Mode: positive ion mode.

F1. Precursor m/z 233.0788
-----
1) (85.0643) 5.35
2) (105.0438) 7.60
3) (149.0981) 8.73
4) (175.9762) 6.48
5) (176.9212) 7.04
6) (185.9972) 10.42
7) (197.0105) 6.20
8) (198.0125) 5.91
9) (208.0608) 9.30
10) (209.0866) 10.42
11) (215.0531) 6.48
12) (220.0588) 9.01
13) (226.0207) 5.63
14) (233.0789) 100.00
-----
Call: Tentative composition C11H14NaO4+. This scan alone may not settle the call. RT = 31 s

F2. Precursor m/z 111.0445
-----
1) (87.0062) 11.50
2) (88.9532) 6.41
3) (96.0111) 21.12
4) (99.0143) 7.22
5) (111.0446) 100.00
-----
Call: Tentative composition C6H7O2+. This scan alone may not settle the call. RT = 39 s

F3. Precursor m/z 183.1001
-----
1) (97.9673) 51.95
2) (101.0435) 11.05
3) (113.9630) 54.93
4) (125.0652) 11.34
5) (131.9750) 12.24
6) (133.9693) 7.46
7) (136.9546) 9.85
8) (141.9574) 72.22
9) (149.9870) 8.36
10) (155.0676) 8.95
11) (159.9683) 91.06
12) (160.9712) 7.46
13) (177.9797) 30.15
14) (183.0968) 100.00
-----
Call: Likely inorganic or metal-containing ion. RT = 52 s

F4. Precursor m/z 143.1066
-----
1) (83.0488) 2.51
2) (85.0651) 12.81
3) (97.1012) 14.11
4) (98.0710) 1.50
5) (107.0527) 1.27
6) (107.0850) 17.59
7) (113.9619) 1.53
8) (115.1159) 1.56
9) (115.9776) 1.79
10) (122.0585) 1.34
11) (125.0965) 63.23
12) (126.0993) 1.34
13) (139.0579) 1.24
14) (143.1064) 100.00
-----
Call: C8H15O2+; most likely C8H14O2 as [M+H]+. No structure assigned. RT = 56 s.
Assigned peaks: 85.0651 C5H9O+; 97.1012 C7H13+; 107.0850 C8H11+; 125.0965 C8H13O+; 143.1064 precursor

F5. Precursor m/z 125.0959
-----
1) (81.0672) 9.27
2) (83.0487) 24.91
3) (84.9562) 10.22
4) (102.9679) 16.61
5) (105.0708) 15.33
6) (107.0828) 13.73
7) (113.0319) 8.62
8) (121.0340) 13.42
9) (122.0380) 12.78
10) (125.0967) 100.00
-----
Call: C8H13O+; most likely C8H12O as [M+H]+. No structure assigned. RT = 56 s

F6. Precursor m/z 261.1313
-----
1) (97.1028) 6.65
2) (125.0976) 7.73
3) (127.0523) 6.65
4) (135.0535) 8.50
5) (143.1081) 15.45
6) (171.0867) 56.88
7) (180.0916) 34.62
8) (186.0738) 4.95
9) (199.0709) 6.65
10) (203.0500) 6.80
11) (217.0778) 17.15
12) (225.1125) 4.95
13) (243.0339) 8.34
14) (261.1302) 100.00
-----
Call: Tentative composition C10H22NaO6+. Another ion of the same compound would help confirm this. RT = 58 s

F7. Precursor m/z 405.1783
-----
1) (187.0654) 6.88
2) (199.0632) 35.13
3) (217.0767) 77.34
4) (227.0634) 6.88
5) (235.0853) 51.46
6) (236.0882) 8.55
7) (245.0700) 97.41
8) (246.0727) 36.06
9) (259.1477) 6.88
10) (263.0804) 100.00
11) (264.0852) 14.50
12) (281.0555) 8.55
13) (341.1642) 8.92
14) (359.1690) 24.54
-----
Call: Tentative composition C22H26N2NaO4+. This scan alone may not settle the call. RT = 58 s

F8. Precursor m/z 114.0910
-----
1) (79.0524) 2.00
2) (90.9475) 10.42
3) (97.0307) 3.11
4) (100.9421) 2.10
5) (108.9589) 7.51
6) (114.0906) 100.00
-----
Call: The ion is C6H12NO+. This scan alone may not settle the call. RT = 60 s

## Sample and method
Organism: Homo sapiens
Instrument: maXis
Material: feces
Project: Danone fermentation study
Keywords: fecal, fermentation, fermented foods
